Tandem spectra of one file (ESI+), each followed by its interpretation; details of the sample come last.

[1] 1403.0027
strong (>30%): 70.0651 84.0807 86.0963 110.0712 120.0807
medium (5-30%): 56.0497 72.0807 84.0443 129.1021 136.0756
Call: By mass alone: 136.0756 C8H10NO+, 129.1021 C6H13N2O+, 120.0807 C8H10N+, 110.0712 C5H8N3+, 86.0963 C5H12N+, 84.0807 C5H10N+, 84.0443 C4H6NO+, 72.0807 C4H10N+, 70.0651 C4H8N+, 56.0497 C3H6N+. Possible markers: 136.0756 (tyrosine immonium), 120.0807 (phenylalanine immonium), 110.0712 (histidine immonium). No confident formula. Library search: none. Observed at 294 s.

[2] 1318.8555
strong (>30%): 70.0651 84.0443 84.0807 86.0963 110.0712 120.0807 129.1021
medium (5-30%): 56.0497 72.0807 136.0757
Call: By mass alone: 136.0757 C8H10NO+, 129.1021 C6H13N2O+, 120.0807 C8H10N+, 110.0712 C5H8N3+, 86.0963 C5H12N+, 84.0807 C5H10N+, 84.0443 C4H6NO+, 72.0807 C4H10N+, 70.0651 C4H8N+, 56.0497 C3H6N+. Possible markers: 136.0757 (tyrosine immonium), 120.0807 (phenylalanine immonium), 110.0712 (histidine immonium). No confident formula. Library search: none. Observed at 301 s.

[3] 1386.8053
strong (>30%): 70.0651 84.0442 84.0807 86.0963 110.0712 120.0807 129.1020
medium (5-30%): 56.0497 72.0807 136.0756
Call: By mass alone: 136.0756 C8H10NO+, 129.1020 C6H13N2O+, 120.0807 C8H10N+, 110.0712 C5H8N3+, 86.0963 C5H12N+, 84.0807 C5H10N+, 84.0442 C4H6NO+, 72.0807 C4H10N+, 70.0651 C4H8N+, 56.0497 C3H6N+. Possible markers: 136.0756 (tyrosine immonium), 120.0807 (phenylalanine immonium), 110.0712 (histidine immonium). No confident formula. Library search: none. Observed at 300 s.

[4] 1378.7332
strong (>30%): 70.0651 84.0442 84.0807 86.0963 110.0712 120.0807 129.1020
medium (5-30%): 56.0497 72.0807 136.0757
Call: By mass alone: 136.0757 C8H10NO+, 129.1020 C6H13N2O+, 120.0807 C8H10N+, 110.0712 C5H8N3+, 86.0963 C5H12N+, 84.0807 C5H10N+, 84.0442 C4H6NO+, 72.0807 C4H10N+, 70.0651 C4H8N+, 56.0497 C3H6N+. Possible markers: 136.0757 (tyrosine immonium), 120.0807 (phenylalanine immonium), 110.0712 (histidine immonium). No confident formula. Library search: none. Observed at 295 s.

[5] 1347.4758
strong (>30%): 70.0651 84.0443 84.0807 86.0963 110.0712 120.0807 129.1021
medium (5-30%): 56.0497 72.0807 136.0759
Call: By mass alone: 136.0759 C8H10NO+, 129.1021 C6H13N2O+, 120.0807 C8H10N+, 110.0712 C5H8N3+, 86.0963 C5H12N+, 84.0807 C5H10N+, 84.0443 C4H6NO+, 72.0807 C4H10N+, 70.0651 C4H8N+, 56.0497 C3H6N+. Possible markers: 120.0807 (phenylalanine immonium), 110.0712 (histidine immonium), 84.0807 (lysine or pipecolate immonium). No confident formula. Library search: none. Observed at 301 s.

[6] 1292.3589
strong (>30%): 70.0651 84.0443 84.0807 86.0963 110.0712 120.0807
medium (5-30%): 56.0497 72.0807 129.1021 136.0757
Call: By mass alone: 136.0757 C8H10NO+, 129.1021 C6H13N2O+, 120.0807 C8H10N+, 110.0712 C5H8N3+, 86.0963 C5H12N+, 84.0807 C5H10N+, 84.0443 C4H6NO+, 72.0807 C4H10N+, 70.0651 C4H8N+, 56.0497 C3H6N+. Possible markers: 120.0807 (phenylalanine immonium), 110.0712 (histidine immonium), 86.0963 (leucine or isoleucine immonium). No confident formula. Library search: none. Observed at 294 s.

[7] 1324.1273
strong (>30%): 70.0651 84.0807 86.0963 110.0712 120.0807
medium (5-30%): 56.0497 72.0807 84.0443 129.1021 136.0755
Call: By mass alone: 136.0755 C8H10NO+, 129.1021 C6H13N2O+, 120.0807 C8H10N+, 110.0712 C5H8N3+, 86.0963 C5H12N+, 84.0807 C5H10N+, 84.0443 C4H6NO+, 72.0807 C4H10N+, 70.0651 C4H8N+, 56.0497 C3H6N+. Possible markers: 120.0807 (phenylalanine immonium), 110.0712 (histidine immonium), 86.0963 (leucine or isoleucine immonium). No confident formula. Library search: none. Observed at 298 s.

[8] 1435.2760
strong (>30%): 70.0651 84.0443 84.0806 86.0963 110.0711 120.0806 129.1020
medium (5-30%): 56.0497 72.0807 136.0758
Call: By mass alone: 136.0758 C8H10NO+, 129.1020 C6H13N2O+, 120.0806 C8H10N+, 110.0711 C5H8N3+, 86.0963 C5H12N+, 84.0806 C5H10N+, 84.0443 C4H6NO+, 72.0807 C4H10N+, 70.0651 C4H8N+, 56.0497 C3H6N+. Possible markers: 136.0758 (tyrosine immonium), 120.0806 (phenylalanine immonium), 110.0711 (histidine immonium). No confident formula. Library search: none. Observed at 300 s.

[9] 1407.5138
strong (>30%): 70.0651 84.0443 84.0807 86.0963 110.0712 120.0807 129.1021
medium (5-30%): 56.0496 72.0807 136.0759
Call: By mass alone: 136.0759 C8H10NO+, 129.1021 C6H13N2O+, 120.0807 C8H10N+, 110.0712 C5H8N3+, 86.0963 C5H12N+, 84.0807 C5H10N+, 84.0443 C4H6NO+, 72.0807 C4H10N+, 70.0651 C4H8N+, 56.0496 C3H6N+. Possible markers: 120.0807 (phenylalanine immonium), 110.0712 (histidine immonium), 86.0963 (leucine or isoleucine immonium). No confident formula. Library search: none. Observed at 296 s.

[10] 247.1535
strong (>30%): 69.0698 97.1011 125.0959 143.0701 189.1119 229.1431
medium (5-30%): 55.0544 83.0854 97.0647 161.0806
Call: [M+H]+ of C12H22O5; best candidate, uncertain: 9-(3-hydroxypropoxy)-9-oxononanoic acid, O=C(O)CCCCCCCC(=O)OCCCO. Observed at 297 s.
Peak formulas, by exact mass: 55.0544 C4H7+ | 69.0698 C5H9+ | 83.0854 C6H11+ | 97.0647 C6H9O+ | 97.1011 C7H13+ | 125.0959 C8H13O+ | 143.0701 C7H11O3+ | 161.0806 C7H13O4+ (loss of C5H10O) | 189.1119 C9H17O4+ (loss of C3H6O) | 229.1431 C12H21O4+ (loss of H2O)
Ranked candidates for C12H22O5 [M+H]+: 0.56 9-(3-hydroxypropoxy)-9-oxononanoic acid, O=C(O)CCCCCCCC(=O)OCCCO | 0.08 7-(5-hydroxypentoxy)-7-oxoheptanoic acid, O=C(O)CCCCCC(=O)OCCCCCO | 0.04 9-(2-hydroxypropoxy)-9-oxononanoic acid, CC(O)COC(=O)CCCCCCCC(=O)O | 0.32 something else

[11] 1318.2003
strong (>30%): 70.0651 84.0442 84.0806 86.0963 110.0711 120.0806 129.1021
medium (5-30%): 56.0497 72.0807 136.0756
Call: By mass alone: 136.0756 C8H10NO+, 129.1021 C6H13N2O+, 120.0806 C8H10N+, 110.0711 C5H8N3+, 86.0963 C5H12N+, 84.0806 C5H10N+, 84.0442 C4H6NO+, 72.0807 C4H10N+, 70.0651 C4H8N+, 56.0497 C3H6N+. Possible markers: 136.0756 (tyrosine immonium), 120.0806 (phenylalanine immonium), 110.0711 (histidine immonium). No confident formula. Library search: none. Observed at 299 s.

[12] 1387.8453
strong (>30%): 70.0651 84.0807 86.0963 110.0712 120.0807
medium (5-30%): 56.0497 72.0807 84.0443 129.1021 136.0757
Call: By mass alone: 136.0757 C8H10NO+, 129.1021 C6H13N2O+, 120.0807 C8H10N+, 110.0712 C5H8N3+, 86.0963 C5H12N+, 84.0807 C5H10N+, 84.0443 C4H6NO+, 72.0807 C4H10N+, 70.0651 C4H8N+, 56.0497 C3H6N+. Possible markers: 136.0757 (tyrosine immonium), 120.0807 (phenylalanine immonium), 110.0712 (histidine immonium). No confident formula. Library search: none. Observed at 298 s.

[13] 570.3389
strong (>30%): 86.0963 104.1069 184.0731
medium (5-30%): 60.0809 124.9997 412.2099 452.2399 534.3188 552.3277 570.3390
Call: A weak lead: LPC 18:1;O3, C26H52NO10P, [M+H]+. Observed at 296 s.
Peak formulas, by exact mass: 60.0809 C3H10N+ | 86.0963 C5H12N+ | 104.1069 C5H14NO+ | 124.9997 C2H6O4P+ | 184.0731 C5H15NO4P+ | 412.2099 C17H35NO8P+ | 452.2399 C20H39NO8P+ | 534.3188 C26H49NO8P+ (loss of 2 H2O) | 552.3277 C26H51NO9P+ (loss of H2O) | 570.3390 C26H53NO10P+ (precursor)

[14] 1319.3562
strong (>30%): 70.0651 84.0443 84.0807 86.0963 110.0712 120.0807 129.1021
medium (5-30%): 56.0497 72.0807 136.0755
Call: By mass alone: 136.0755 C8H10NO+, 129.1021 C6H13N2O+, 120.0807 C8H10N+, 110.0712 C5H8N3+, 86.0963 C5H12N+, 84.0807 C5H10N+, 84.0443 C4H6NO+, 72.0807 C4H10N+, 70.0651 C4H8N+, 56.0497 C3H6N+. Possible markers: 120.0807 (phenylalanine immonium), 110.0712 (histidine immonium), 86.0963 (leucine or isoleucine immonium). No confident formula. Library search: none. Observed at 294 s.

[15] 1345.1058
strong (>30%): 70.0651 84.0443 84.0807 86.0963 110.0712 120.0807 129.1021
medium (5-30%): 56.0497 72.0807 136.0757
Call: By mass alone: 136.0757 C8H10NO+, 129.1021 C6H13N2O+, 120.0807 C8H10N+, 110.0712 C5H8N3+, 86.0963 C5H12N+, 84.0807 C5H10N+, 84.0443 C4H6NO+, 72.0807 C4H10N+, 70.0651 C4H8N+, 56.0497 C3H6N+. Possible markers: 136.0757 (tyrosine immonium), 120.0807 (phenylalanine immonium), 110.0712 (histidine immonium). No confident formula. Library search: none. Observed at 300 s.

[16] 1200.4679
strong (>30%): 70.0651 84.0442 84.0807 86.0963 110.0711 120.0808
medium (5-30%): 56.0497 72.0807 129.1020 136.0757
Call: By mass alone: 136.0757 C8H10NO+, 129.1020 C6H13N2O+, 120.0808 C8H10N+, 110.0711 C5H8N3+, 86.0963 C5H12N+, 84.0807 C5H10N+, 84.0442 C4H6NO+, 72.0807 C4H10N+, 70.0651 C4H8N+, 56.0497 C3H6N+. Possible markers: 136.0757 (tyrosine immonium), 120.0808 (phenylalanine immonium), 110.0711 (histidine immonium). No confident formula. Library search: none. Observed at 299 s.

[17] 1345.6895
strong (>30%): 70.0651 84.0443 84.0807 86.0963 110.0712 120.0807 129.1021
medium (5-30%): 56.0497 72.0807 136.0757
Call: Ion C64H110N2NaO22S2+, likely [2M+Na]+ of C32H55NO11S; structure open. Class: Steroids and steroid derivatives. Another ion of the same compound would help confirm this. Observed at 294 s.
Peak formulas, by exact mass: 56.0497 C3H6N+ | 70.0651 C4H8N+ | 72.0807 C4H10N+ | 84.0443 C4H6NO+ | 84.0807 C5H10N+ | 86.0963 C5H12N+ | 120.0807 C8H10N+ | 129.1021 C6H13N2O+ | 136.0757 C8H10NO+

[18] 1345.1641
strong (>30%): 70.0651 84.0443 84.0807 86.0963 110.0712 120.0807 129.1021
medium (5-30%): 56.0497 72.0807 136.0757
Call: By mass alone: 136.0757 C8H10NO+, 129.1021 C6H13N2O+, 120.0807 C8H10N+, 110.0712 C5H8N3+, 86.0963 C5H12N+, 84.0807 C5H10N+, 84.0443 C4H6NO+, 72.0807 C4H10N+, 70.0651 C4H8N+, 56.0497 C3H6N+. Possible markers: 136.0757 (tyrosine immonium), 120.0807 (phenylalanine immonium), 110.0712 (histidine immonium). No confident formula. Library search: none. Observed at 295 s.

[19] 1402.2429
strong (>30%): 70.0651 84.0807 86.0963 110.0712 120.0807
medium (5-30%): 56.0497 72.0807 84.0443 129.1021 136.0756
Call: By mass alone: 136.0756 C8H10NO+, 129.1021 C6H13N2O+, 120.0807 C8H10N+, 110.0712 C5H8N3+, 86.0963 C5H12N+, 84.0807 C5H10N+, 84.0443 C4H6NO+, 72.0807 C4H10N+, 70.0651 C4H8N+, 56.0497 C3H6N+. Possible markers: 136.0756 (tyrosine immonium), 120.0807 (phenylalanine immonium), 110.0712 (histidine immonium). No confident formula. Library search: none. Observed at 297 s.

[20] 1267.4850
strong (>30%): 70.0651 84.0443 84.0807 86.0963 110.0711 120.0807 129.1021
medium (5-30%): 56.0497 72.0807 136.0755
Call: By mass alone: 136.0755 C8H10NO+, 129.1021 C6H13N2O+, 120.0807 C8H10N+, 110.0711 C5H8N3+, 86.0963 C5H12N+, 84.0807 C5H10N+, 84.0443 C4H6NO+, 72.0807 C4H10N+, 70.0651 C4H8N+, 56.0497 C3H6N+. Possible markers: 136.0755 (tyrosine immonium), 120.0807 (phenylalanine immonium), 110.0711 (histidine immonium). No confident formula. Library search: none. Observed at 296 s.

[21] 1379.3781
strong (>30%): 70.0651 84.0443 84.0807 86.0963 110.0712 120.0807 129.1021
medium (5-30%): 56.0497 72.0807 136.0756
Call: By mass alone: 136.0756 C8H10NO+, 129.1021 C6H13N2O+, 120.0807 C8H10N+, 110.0712 C5H8N3+, 86.0963 C5H12N+, 84.0807 C5H10N+, 84.0443 C4H6NO+, 72.0807 C4H10N+, 70.0651 C4H8N+, 56.0497 C3H6N+. Possible markers: 136.0756 (tyrosine immonium), 120.0807 (phenylalanine immonium), 110.0712 (histidine immonium). No confident formula. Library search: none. Observed at 294 s.

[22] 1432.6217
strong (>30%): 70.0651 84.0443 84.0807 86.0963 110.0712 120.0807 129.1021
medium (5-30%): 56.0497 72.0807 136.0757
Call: By mass alone: 136.0757 C8H10NO+, 129.1021 C6H13N2O+, 120.0807 C8H10N+, 110.0712 C5H8N3+, 86.0963 C5H12N+, 84.0807 C5H10N+, 84.0443 C4H6NO+, 72.0807 C4H10N+, 70.0651 C4H8N+, 56.0497 C3H6N+. Possible markers: 136.0757 (tyrosine immonium), 120.0807 (phenylalanine immonium), 110.0712 (histidine immonium). No confident formula. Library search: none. Observed at 294 s.

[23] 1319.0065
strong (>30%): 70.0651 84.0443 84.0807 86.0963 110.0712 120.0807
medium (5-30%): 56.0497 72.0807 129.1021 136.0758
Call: By mass alone: 136.0758 C8H10NO+, 129.1021 C6H13N2O+, 120.0807 C8H10N+, 110.0712 C5H8N3+, 86.0963 C5H12N+, 84.0807 C5H10N+, 84.0443 C4H6NO+, 72.0807 C4H10N+, 70.0651 C4H8N+, 56.0497 C3H6N+. Possible markers: 136.0758 (tyrosine immonium), 120.0807 (phenylalanine immonium), 110.0712 (histidine immonium). No confident formula. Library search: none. Observed at 295 s.

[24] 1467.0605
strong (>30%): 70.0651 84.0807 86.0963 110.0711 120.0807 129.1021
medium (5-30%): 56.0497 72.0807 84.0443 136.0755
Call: By mass alone: 136.0755 C8H10NO+, 129.1021 C6H13N2O+, 120.0807 C8H10N+, 110.0711 C5H8N3+, 86.0963 C5H12N+, 84.0807 C5H10N+, 84.0443 C4H6NO+, 72.0807 C4H10N+, 70.0651 C4H8N+, 56.0497 C3H6N+. Possible markers: 136.0755 (tyrosine immonium), 120.0807 (phenylalanine immonium), 110.0711 (histidine immonium). No confident formula. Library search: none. Observed at 299 s.

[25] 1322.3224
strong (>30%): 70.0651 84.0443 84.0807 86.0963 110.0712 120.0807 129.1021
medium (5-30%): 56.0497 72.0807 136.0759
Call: By mass alone: 136.0759 C8H10NO+, 129.1021 C6H13N2O+, 120.0807 C8H10N+, 110.0712 C5H8N3+, 86.0963 C5H12N+, 84.0807 C5H10N+, 84.0443 C4H6NO+, 72.0807 C4H10N+, 70.0651 C4H8N+, 56.0497 C3H6N+. Possible markers: 136.0759 (tyrosine immonium), 120.0807 (phenylalanine immonium), 110.0712 (histidine immonium). No confident formula. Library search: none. Observed at 298 s.

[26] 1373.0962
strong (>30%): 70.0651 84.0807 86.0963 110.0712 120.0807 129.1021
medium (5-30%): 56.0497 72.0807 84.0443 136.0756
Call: By mass alone: 136.0756 C8H10NO+, 129.1021 C6H13N2O+, 120.0807 C8H10N+, 110.0712 C5H8N3+, 86.0963 C5H12N+, 84.0807 C5H10N+, 84.0443 C4H6NO+, 72.0807 C4H10N+, 70.0651 C4H8N+, 56.0497 C3H6N+. Possible markers: 136.0756 (tyrosine immonium), 120.0807 (phenylalanine immonium), 110.0712 (histidine immonium). No confident formula. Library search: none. Observed at 299 s.

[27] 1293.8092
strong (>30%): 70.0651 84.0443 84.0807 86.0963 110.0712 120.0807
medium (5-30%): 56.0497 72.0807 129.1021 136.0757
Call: By mass alone: 136.0757 C8H10NO+, 129.1021 C6H13N2O+, 120.0807 C8H10N+, 110.0712 C5H8N3+, 86.0963 C5H12N+, 84.0807 C5H10N+, 84.0443 C4H6NO+, 72.0807 C4H10N+, 70.0651 C4H8N+, 56.0497 C3H6N+. Possible markers: 136.0757 (tyrosine immonium), 120.0807 (phenylalanine immonium), 110.0712 (histidine immonium). No confident formula. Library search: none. Observed at 294 s.

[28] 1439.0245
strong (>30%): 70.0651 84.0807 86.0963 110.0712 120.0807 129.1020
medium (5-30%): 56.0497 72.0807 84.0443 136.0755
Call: By mass alone: 136.0755 C8H10NO+, 129.1020 C6H13N2O+, 120.0807 C8H10N+, 110.0712 C5H8N3+, 86.0963 C5H12N+, 84.0807 C5H10N+, 84.0443 C4H6NO+, 72.0807 C4H10N+, 70.0651 C4H8N+, 56.0497 C3H6N+. Possible markers: 136.0755 (tyrosine immonium), 120.0807 (phenylalanine immonium), 110.0712 (histidine immonium). No confident formula. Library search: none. Observed at 298 s.

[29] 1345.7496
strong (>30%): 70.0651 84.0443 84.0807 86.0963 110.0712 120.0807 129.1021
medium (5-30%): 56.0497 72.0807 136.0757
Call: By mass alone: 136.0757 C8H10NO+, 129.1021 C6H13N2O+, 120.0807 C8H10N+, 110.0712 C5H8N3+, 86.0963 C5H12N+, 84.0807 C5H10N+, 84.0443 C4H6NO+, 72.0807 C4H10N+, 70.0651 C4H8N+, 56.0497 C3H6N+. Possible markers: 136.0757 (tyrosine immonium), 120.0807 (phenylalanine immonium), 110.0712 (histidine immonium). No confident formula. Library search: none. Observed at 295 s.

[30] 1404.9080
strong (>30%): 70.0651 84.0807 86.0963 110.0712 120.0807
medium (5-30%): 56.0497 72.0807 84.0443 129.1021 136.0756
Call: By mass alone: 136.0756 C8H10NO+, 129.1021 C6H13N2O+, 120.0807 C8H10N+, 110.0712 C5H8N3+, 86.0963 C5H12N+, 84.0807 C5H10N+, 84.0443 C4H6NO+, 72.0807 C4H10N+, 70.0651 C4H8N+, 56.0497 C3H6N+. Possible markers: 136.0756 (tyrosine immonium), 120.0807 (phenylalanine immonium), 110.0712 (histidine immonium). No confident formula. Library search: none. Observed at 296 s.

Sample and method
Source: Mus musculus
Acquired on: Q Exactive
Study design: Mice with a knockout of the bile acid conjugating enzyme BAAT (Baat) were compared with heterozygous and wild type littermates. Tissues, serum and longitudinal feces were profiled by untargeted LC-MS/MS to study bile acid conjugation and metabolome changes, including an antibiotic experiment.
Material: blood serum
Genotype: wild type
Extract: 70% methanol
Project: BAAT knockout mouse metabolome
Tags: Mouse, bile acid, BAAT
Accession: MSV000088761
